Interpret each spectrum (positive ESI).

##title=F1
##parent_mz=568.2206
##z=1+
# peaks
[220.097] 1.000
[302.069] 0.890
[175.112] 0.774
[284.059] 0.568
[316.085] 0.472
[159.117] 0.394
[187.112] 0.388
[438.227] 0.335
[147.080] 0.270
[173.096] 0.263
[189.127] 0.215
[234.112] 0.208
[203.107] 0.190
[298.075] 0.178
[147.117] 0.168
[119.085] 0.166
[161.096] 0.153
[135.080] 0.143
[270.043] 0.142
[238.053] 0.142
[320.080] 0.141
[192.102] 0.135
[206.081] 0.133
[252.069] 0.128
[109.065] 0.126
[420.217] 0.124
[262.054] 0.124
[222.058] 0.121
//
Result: Candidate ion formulas, none certain: C27H38NO10S+ (score 0.58, explains 100%). If C27H38NO10S+: main product ions: 438.227 C26H32NO5+, 420.217 C26H30NO4+, 320.080 C12H18NO7S+, 316.085 C13H18NO6S+, 302.069 C12H16NO6S+, 298.075 C13H16NO5S+, 284.059 C12H14NO5S+, 270.043 C11H12NO5S+, 262.054 C13H12NO3S+, 252.069 C12H14NO3S+, 238.053 C11H12NO3S+, 234.112 C13H16NO3+, 222.058 C11H12NO2S+, 220.097 C12H14NO3+, 206.081 C11H12NO3+, 203.107 C13H15O2+, 192.102 C11H14NO2+, 189.127 C13H17O+, 187.112 C13H15O+, 175.112 C12H15O+, 173.096 C12H13O+, 161.096 C11H13O+, 159.117 C12H15+, 147.117 C11H15+, 147.080 C10H11O+, 135.080 C9H11O+, 119.085 C9H11+, 109.065 C7H9O+. Retention time: 3.5 min.

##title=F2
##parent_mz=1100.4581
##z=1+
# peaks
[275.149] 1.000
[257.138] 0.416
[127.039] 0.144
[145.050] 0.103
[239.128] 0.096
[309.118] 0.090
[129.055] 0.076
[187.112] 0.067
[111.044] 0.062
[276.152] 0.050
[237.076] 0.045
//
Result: Small ions: 129.055 C6H9O3+, 127.039 C6H7O3+. Retention time: 3.5 min.

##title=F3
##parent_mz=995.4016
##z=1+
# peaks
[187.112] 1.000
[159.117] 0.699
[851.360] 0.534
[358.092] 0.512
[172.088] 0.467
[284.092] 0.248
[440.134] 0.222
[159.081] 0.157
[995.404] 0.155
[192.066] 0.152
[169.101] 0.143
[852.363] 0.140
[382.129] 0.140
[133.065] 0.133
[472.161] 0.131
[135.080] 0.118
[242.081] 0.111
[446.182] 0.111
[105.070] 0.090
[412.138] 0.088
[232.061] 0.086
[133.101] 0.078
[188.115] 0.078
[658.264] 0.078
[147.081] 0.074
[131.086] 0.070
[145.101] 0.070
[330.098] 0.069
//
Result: Small ions: 169.101 C13H13+, 159.117 C12H15+, 145.101 C11H13+, 133.101 C10H13+, 131.086 C10H11+, 105.070 C8H9+. Retention time: 3.5 min.

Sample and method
Sample origin: Streptomyces sp.
Instrument: Q Exactive
Sample metadata: extract: methanol; material: culture extract; medium: ISP-2 agar; time: 14 days; method: C18 reversed phase, positive mode DDA, Q Exactive
Data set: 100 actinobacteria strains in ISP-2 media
